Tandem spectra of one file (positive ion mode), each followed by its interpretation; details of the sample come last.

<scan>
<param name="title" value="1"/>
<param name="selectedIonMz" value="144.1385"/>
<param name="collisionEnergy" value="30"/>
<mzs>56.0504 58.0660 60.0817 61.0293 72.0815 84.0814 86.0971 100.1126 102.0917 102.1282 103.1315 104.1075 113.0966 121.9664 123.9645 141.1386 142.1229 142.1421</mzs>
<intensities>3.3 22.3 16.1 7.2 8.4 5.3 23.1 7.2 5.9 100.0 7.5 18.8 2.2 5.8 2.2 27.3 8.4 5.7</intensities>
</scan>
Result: Likely formula C8H17NO ([M+H]+, ion C8H18NO+). The spectrum may be mixed. Observed at 839 s.
Assigned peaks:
  104.1075: C5H14NO+ (loss of C3H4)
  102.1282: C6H16N+ (loss of C2H2O)
  102.0917: C5H12NO+ (loss of C3H6)
  100.1126: C6H14N+ (loss of C2H4O)
  86.0971: C5H12N+ (loss of C3H6O)
  84.0814: C5H10N+ (loss of C3H8O)
  72.0815: C4H10N+ (loss of C4H8O)
  60.0817: C3H10N+ (loss of C5H8O)
  58.0660: C3H8N+ (loss of C5H10O)

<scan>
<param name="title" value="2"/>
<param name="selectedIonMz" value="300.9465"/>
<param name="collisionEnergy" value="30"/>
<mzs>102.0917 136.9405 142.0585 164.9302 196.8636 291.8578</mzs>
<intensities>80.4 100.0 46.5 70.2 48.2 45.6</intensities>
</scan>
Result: Likely inorganic or metal-containing ion. Observed at 848 s.

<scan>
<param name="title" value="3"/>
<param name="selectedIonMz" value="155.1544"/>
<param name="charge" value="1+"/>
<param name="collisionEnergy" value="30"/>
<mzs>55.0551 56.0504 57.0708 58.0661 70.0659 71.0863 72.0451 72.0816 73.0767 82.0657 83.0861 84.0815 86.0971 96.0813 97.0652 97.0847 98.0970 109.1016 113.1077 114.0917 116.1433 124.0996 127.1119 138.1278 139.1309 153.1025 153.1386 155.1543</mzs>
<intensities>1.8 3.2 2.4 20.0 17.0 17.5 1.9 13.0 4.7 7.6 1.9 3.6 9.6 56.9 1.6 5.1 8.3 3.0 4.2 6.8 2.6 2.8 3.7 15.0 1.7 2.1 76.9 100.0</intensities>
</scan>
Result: Ion formula C9H19N2+; adduct and structure open. Observed at 853 s.
Assigned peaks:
  155.1543: C9H19N2+ (precursor)
  138.1278: C9H16N+ (loss of NH3)
  113.1077: C6H13N2+ (loss of C3H6)
  98.0970: C6H12N+ (loss of C3H7N)
  96.0813: C6H10N+ (loss of C3H9N)
  86.0971: C5H12N+ (loss of C4H7N)
  84.0815: C5H10N+ (loss of C4H9N)
  82.0657: C5H8N+ (loss of C4H11N)
  73.0767: C3H9N2+ (loss of C6H10)
  72.0816: C4H10N+ (loss of C5H9N)
  71.0863: C5H11+ (loss of C4H8N2)
  70.0659: C4H8N+ (loss of C5H11N)
  58.0661: C3H8N+ (loss of C6H11N)
  56.0504: C3H6N+ (loss of C6H13N)

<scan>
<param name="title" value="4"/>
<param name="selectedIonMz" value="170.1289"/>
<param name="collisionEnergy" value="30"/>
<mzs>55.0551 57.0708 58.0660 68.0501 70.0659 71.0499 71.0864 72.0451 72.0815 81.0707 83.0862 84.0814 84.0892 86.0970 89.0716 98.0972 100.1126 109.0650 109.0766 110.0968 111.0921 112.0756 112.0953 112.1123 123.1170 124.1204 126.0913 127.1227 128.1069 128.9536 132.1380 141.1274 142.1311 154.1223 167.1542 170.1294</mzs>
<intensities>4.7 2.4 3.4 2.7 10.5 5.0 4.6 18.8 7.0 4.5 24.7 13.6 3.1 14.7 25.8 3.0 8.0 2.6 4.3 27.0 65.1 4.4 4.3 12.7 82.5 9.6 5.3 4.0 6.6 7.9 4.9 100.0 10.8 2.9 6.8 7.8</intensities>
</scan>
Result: Ion formula probably C8H16N3O+. The spectrum may be mixed. Observed at 855 s.
Assigned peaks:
  170.1294: C8H16N3O+ (precursor)
  128.1069: C7H14NO+ (loss of CH2N2)
  126.0913: C7H12NO+ (loss of CH4N2)
  112.1123: C7H14N+ (loss of CH2N2O)
  112.0756: C6H10NO+ (loss of C2H6N2)
  111.0921: C6H11N2+ (loss of C2H5NO)
  110.0968: C7H12N+ (loss of CH4N2O)
  109.0766: C6H9N2+ (loss of C2H7NO)
  100.1126: C6H14N+ (loss of C2H2N2O)
  89.0716: C3H9N2O+ (loss of C5H7N)
  86.0970: C5H12N+ (loss of C3H4N2O)
  84.0814: C5H10N+ (loss of C3H6N2O)
  83.0862: C6H11+ (loss of C2H5N3O)
  81.0707: C6H9+ (loss of C2H7N3O)
  72.0815: C4H10N+ (loss of C4H6N2O)
  72.0451: C3H6NO+ (loss of C5H10N2)
  71.0864: C5H11+ (loss of C3H5N3O)
  71.0499: C4H7O+ (loss of C4H9N3)
  70.0659: C4H8N+
  55.0551: C4H7+

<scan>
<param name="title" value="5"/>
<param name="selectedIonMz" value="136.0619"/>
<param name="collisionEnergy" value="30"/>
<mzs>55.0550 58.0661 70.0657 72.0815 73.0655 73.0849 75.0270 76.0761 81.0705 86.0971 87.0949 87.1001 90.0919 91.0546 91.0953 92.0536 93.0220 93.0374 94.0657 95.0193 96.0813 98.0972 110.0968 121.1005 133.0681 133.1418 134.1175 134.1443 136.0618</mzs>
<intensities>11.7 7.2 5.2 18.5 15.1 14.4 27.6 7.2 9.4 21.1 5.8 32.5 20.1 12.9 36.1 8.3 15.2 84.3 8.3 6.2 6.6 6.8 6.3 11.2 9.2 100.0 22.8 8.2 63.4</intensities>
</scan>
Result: Ion formula probably C5H6N5+. This spectrum alone may not be enough to confirm it. Much of the strong signal is not assigned to this ion. Observed at 855 s.

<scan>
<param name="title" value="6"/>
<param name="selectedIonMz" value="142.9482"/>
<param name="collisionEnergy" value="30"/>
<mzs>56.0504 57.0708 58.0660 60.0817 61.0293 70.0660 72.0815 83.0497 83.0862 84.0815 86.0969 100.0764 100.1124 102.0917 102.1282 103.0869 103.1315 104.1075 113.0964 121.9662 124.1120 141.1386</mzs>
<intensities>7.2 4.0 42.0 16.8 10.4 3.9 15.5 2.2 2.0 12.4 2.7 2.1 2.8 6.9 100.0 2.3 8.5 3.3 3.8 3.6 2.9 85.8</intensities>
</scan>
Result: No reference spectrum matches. Formula: undetermined. Observed at 856 s.

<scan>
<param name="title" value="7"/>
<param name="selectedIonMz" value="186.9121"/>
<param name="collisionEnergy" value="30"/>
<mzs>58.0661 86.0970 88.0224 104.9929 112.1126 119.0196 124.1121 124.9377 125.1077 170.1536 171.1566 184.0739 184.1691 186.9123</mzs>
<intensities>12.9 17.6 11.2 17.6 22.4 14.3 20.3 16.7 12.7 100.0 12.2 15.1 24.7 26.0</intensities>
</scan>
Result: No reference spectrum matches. Formula: undetermined. The spectrum may be mixed. Observed at 856 s.

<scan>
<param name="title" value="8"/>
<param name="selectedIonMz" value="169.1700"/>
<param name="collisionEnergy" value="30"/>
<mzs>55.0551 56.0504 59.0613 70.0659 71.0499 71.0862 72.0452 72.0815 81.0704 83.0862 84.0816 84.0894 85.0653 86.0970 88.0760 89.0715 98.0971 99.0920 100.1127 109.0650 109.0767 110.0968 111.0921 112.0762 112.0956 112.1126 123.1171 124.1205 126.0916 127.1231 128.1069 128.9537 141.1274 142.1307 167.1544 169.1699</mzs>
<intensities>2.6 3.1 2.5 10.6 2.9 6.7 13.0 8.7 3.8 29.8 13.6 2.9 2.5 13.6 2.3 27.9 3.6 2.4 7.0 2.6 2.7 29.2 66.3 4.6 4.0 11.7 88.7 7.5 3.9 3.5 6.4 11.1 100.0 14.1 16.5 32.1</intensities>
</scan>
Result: Ion formula probably C10H21N2+. Observed at 860 s.
Assigned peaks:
  169.1699: C10H21N2+ (precursor)
  123.1171: C9H15+ (loss of CH6N2)
  112.1126: C7H14N+ (loss of C3H7N)
  111.0921: C6H11N2+ (loss of C4H10)
  110.0968: C7H12N+ (loss of C3H9N)
  100.1127: C6H14N+ (loss of C4H7N)
  86.0970: C5H12N+ (loss of C5H9N)
  84.0816: C5H10N+ (loss of C5H11N)
  83.0862: C6H11+ (loss of C4H10N2)
  72.0815: C4H10N+ (loss of C6H11N)
  71.0862: C5H11+ (loss of C5H10N2)
  70.0659: C4H8N+ (loss of C6H13N)

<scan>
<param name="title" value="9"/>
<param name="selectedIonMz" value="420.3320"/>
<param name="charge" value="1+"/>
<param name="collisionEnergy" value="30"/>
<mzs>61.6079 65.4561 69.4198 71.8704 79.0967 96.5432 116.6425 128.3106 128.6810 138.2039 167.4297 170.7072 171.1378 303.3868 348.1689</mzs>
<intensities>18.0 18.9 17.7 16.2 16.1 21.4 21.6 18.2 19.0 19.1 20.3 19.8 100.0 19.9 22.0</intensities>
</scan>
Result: Ion formula probably C22H46NO6+. This scan alone may not settle the call. Much of the strong signal is not assigned to this ion. Observed at 861 s.

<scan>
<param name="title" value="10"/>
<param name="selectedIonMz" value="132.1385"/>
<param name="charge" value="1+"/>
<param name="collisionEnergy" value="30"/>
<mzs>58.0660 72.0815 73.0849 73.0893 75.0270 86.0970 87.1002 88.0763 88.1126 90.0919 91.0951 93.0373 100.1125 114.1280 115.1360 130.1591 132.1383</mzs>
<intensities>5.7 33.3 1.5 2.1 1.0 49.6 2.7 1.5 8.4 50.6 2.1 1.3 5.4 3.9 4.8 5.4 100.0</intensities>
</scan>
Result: Likely formula C7H17NO ([M+H]+, ion C7H18NO+). Class: Organonitrogen compounds. Observed at 862 s.
Assigned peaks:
  132.1383: C7H18NO+ (precursor)
  114.1280: C7H16N+ (loss of H2O)
  100.1125: C6H14N+ (loss of CH4O)
  90.0919: C4H12NO+ (loss of C3H6)
  88.1126: C5H14N+ (loss of C2H4O)
  86.0970: C5H12N+ (loss of C2H6O)
  72.0815: C4H10N+ (loss of C3H8O)
  58.0660: C3H8N+ (loss of C4H10O)
Chance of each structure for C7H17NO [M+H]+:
  N-methyl-N-propylpropan-1-amine oxide, CCC[N+](C)([O-])CCC (in silico), p=13%
  something else, p=87%

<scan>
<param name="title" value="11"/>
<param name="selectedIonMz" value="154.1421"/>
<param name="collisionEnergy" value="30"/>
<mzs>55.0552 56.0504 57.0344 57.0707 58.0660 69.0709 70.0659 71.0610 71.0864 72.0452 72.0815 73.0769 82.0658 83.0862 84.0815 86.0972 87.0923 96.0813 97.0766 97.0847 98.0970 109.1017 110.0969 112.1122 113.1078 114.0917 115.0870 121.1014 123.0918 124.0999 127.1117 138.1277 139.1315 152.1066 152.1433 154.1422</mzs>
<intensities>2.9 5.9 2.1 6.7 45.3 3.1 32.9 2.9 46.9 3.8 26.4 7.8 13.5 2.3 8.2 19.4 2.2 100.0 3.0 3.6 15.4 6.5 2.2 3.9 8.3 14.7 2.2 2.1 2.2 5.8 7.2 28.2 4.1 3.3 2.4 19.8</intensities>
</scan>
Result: Ion formula probably C9H17N2+. The selected precursor is its M+1 isotope peak. The spectrum may be mixed. Observed at 863 s.

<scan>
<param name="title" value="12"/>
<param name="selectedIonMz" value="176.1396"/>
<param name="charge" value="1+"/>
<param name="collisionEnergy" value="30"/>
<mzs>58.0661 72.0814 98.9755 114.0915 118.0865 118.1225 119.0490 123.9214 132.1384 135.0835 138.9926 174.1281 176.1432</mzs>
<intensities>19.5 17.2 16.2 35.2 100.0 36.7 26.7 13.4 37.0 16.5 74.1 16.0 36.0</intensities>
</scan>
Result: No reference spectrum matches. Formula: undetermined. Low-mass fragments fit 132.1384 C7H18NO+, 118.0865 C5H12NO2+, 114.0915 C6H12NO+, 72.0814 C4H10N+. Observed at 866 s.

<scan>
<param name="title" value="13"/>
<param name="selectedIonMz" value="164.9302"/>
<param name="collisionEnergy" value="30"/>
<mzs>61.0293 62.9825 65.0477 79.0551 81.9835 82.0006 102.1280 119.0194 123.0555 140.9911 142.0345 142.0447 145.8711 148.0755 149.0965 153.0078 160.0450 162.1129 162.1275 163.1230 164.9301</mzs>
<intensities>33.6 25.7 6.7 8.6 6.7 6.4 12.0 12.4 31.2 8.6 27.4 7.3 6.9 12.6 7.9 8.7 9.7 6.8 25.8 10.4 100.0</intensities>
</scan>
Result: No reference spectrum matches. Formula: undetermined. Observed at 867 s.

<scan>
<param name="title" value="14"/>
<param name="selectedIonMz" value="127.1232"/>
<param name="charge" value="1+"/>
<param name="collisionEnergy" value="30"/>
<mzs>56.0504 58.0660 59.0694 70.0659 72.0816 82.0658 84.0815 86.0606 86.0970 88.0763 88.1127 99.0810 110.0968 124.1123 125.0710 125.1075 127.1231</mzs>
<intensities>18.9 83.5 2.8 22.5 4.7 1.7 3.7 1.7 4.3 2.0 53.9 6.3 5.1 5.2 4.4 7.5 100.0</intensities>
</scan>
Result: Likely formula C7H14N2 ([M+H]+, ion C7H15N2+). Observed at 868 s.
Assigned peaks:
  127.1231: C7H15N2+ (precursor)
  110.0968: C7H12N+ (loss of NH3)
  88.1127: C5H14N+ (loss of C2HN)
  86.0970: C5H12N+ (loss of C2H3N)
  84.0815: C5H10N+ (loss of C2H5N)
  72.0816: C4H10N+ (loss of C3H5N)
  70.0659: C4H8N+ (loss of C3H7N)
  58.0660: C3H8N+ (loss of C4H7N)
  56.0504: C3H6N+ (loss of C4H9N)

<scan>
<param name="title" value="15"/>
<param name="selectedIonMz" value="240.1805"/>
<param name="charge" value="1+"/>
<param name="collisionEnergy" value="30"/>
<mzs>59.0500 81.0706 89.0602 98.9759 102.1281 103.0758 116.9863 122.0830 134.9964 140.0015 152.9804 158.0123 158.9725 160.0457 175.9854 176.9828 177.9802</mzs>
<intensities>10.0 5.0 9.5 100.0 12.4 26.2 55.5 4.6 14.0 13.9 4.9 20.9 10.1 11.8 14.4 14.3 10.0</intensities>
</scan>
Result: Ion formula C10H26NO5+; adduct and structure open. Much of the strong signal is not assigned to this ion. Observed at 868 s.

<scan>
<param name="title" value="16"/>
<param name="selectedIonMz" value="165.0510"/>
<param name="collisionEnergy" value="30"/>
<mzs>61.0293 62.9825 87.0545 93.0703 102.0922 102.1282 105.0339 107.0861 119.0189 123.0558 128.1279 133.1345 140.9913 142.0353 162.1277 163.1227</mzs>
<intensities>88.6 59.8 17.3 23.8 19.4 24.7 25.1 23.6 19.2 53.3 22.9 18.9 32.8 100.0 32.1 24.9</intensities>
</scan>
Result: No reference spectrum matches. Formula: undetermined. Low-mass fragments fit 93.0703 C7H9+. The spectrum may be mixed. Observed at 869 s.

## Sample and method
Source: Homo sapiens
Mass spectrometer: Thermo Q Exactive Orbitrap
Study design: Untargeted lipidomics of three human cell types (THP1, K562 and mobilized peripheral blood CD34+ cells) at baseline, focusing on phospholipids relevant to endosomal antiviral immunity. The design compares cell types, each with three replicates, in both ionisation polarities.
Material: cultured cells
Strain: mobilized peripheral blood CD34+ cells
Run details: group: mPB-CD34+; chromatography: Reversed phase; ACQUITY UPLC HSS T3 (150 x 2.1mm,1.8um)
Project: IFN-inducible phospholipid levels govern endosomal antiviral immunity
